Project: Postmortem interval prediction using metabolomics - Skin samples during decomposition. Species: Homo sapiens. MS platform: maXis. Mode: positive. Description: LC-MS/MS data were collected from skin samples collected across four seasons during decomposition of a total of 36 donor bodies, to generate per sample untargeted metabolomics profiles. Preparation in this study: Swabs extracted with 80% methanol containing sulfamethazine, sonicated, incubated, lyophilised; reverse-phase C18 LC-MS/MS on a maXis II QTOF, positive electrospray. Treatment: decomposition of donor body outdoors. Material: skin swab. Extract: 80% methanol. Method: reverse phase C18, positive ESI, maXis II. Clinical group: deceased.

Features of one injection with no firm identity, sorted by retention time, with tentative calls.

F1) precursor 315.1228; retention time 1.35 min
(149.061 999) C9H9O2+
(150.067 139)
(183.102 117) C10H15O3+
(150.047 64)
(105.033 52) C7H5O+ benzoyl
(149.003 44)
(183.068 40)
(151.069 37)
(205.093 35)
(313.074 28)
(235.092 26)
(148.968 24)
(302.951 24)
(149.983 23)
What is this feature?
Likely Diethylene glycol dibenzoate, O=C(OCCOCCOC(=O)c1ccccc1)c1ccccc1 (C18H18O5, [M+H]+). Estimated probability 0.81.
Chance of each structure for C18H18O5 [M+H]+: Diethylene glycol dibenzoate, O=C(OCCOCCOC(=O)c1ccccc1)c1ccccc1, p=0.81 | not listed, p=0.19

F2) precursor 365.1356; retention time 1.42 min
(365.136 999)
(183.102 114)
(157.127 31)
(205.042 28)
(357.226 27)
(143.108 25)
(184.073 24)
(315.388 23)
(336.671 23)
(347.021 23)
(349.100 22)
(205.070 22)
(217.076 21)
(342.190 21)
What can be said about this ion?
Tentative composition C20H22NaO5+. This scan alone may not settle the call.

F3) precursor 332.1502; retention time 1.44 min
(149.061 999) C9H9O2+
(235.080 151)
(149.005 144)
(209.129 140)
(315.137 112)
(137.060 108) C8H9O2+
(307.064 104)
(150.061 89)
(217.084 83) C13H13O3+
(253.004 64)
(296.012 38)
What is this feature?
Tentative composition C18H22NO5+. Estimated probability 0.52.

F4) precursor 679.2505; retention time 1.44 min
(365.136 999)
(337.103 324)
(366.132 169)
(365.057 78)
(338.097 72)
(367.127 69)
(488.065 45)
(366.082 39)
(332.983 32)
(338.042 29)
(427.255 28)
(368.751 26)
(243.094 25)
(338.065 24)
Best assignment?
Tentative composition C35H35N8O5S+. This scan alone may not settle the call. Estimated probability 0.64.
Chance of each structure for C35H34N8O5S [M+H]+: [C-]#[N+]C(=Cc1cc2c(s1)-c1ccc(N(C)CCOC(=O)NCc3ccc(COc4nc(N)nc5nc[nH]c45)cc3)cc1C2(C)C)C(=O)OC, p=0.16 | COC(=O)C(C#N)=Cc1cc2c(s1)-c1ccc(N(C)CCOC(=O)NCc3ccc(COc4nc(N)nc5nc[nH]c45)cc3)cc1C2(C)C, p=0.07 | not listed, p=0.77

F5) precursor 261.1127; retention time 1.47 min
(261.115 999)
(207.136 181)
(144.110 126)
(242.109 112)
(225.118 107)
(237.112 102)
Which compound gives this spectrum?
Tentative composition C15H17O4+. This scan alone may not settle the call.

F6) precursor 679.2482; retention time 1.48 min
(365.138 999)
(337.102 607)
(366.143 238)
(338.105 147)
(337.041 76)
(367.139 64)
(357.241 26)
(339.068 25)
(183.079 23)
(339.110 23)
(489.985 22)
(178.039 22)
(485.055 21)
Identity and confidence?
Tentative composition C35H35N8O5S+. This scan alone may not settle the call. Estimated probability 0.64.
Chance of each structure for C35H34N8O5S [M+H]+: [C-]#[N+]C(=Cc1cc2c(s1)-c1ccc(N(C)CCOC(=O)NCc3ccc(COc4nc(N)nc5nc[nH]c45)cc3)cc1C2(C)C)C(=O)OC, p=0.16 | COC(=O)C(C#N)=Cc1cc2c(s1)-c1ccc(N(C)CCOC(=O)NCc3ccc(COc4nc(N)nc5nc[nH]c45)cc3)cc1C2(C)C, p=0.07 | not listed, p=0.77

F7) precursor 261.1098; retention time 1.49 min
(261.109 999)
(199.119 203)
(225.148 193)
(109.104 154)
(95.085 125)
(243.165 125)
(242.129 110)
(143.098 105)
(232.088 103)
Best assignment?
Tentative composition C15H17O4+. This scan alone may not settle the call.

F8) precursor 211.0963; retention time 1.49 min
(149.061 999) C9H9O2+ loss of C2H6O2
(149.036 320)
(105.032 266) C7H5O+ benzoyl
(184.015 135)
(195.063 92)
(150.066 77)
(123.049 58)
Annotation?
Likely 2-(2-Hydroxyethoxy)ethyl benzoate, O=C(OCCOCCO)c1ccccc1 (C11H14O4, [M+H]+). Likely class: Benzene and substituted derivatives. This scan alone may not settle the call. Estimated probability 0.77.
Chance of each structure for C11H14O4 [M+H]+: 2-(2-Hydroxyethoxy)ethyl benzoate, O=C(OCCOCCO)c1ccccc1, p=0.77 | not listed, p=0.23

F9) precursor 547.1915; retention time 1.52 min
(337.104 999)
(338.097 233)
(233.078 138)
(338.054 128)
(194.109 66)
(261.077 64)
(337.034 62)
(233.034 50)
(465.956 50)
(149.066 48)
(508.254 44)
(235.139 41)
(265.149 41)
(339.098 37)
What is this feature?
Unknown.

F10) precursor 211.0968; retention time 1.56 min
(149.061 999) C9H9O2+ loss of C2H6O2
(105.036 311)
(123.123 215)
(167.077 156)
(150.065 127)
(179.066 121)
(122.061 92)
(149.006 78)
(101.024 72) C4H5O3+
Best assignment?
[M+H]+ of C11H14O4; best candidate, uncertain: 2-(2-Hydroxyethoxy)ethyl benzoate, O=C(OCCOCCO)c1ccccc1. This scan alone may not settle the call. Estimated probability 0.66.
Chance of each structure for C11H14O4 [M+H]+: 2-(2-Hydroxyethoxy)ethyl benzoate, O=C(OCCOCCO)c1ccccc1, p=0.66 | not listed, p=0.34

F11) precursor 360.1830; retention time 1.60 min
(163.076 999) C10H11O2+
(199.064 273)
(155.085 157) C12H11+
(263.075 152)
(167.029 143)
(123.049 137)
(164.069 130) C9H10NO2+
(174.127 128) C12H16N+
(197.094 114) C14H13O+
(181.045 110)
(163.036 107)
(197.080 105) C10H13O4+
(173.064 96)
(221.071 90)
Identity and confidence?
Tentative composition C20H26NO5+. This scan alone may not settle the call. Estimated probability 0.85.
Chance of each structure for C20H22O5 [M+NH4]+: Di(propylene glycol) dibenzoate, CC(COCC(C)OC(=O)c1ccccc1)OC(=O)c1ccccc1, p=0.30 | 3-(2-benzoyloxypropoxy)propyl benzoate, CC(COCCCOC(=O)c1ccccc1)OC(=O)c1ccccc1, p=0.03 | not listed, p=0.67

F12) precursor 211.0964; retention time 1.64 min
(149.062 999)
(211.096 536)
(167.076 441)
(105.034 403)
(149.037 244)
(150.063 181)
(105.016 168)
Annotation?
The ion is C11H15O4+. This scan alone may not settle the call. Some main peaks are unassigned, so the spectrum may be mixed.

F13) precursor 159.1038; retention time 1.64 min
(141.090 999) C8H13O2+ loss of H2O
(97.064 195) C6H9O+ loss of C2H6O2
(95.093 140)
(99.081 128) C6H11O+ loss of C2H4O2
(135.966 111)
(142.091 96)
What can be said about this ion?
Likely formula C8H14O3 ([M+H]+, ion C8H15O3+). Estimated probability 0.84.

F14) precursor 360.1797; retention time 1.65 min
(163.076 999) C10H11O2+
(199.062 934)
(105.034 673) C7H5O+
(230.113 282)
(345.165 241)
(181.059 215)
(167.020 200)
(233.058 200)
(340.971 194)
(164.092 176) C6H14NO4+
(223.090 135)
(259.084 135)
(198.072 132)
(200.114 129)
What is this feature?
Tentative composition C20H26NO5+. This scan alone may not settle the call. Estimated probability 0.74.

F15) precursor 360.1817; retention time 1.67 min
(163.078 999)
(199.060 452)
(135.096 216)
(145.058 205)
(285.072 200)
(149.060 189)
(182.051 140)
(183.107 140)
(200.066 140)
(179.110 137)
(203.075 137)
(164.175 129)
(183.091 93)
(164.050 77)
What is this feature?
The ion is C20H26NO5+. This scan alone may not settle the call. Some main peaks are unassigned, so the spectrum may be mixed.
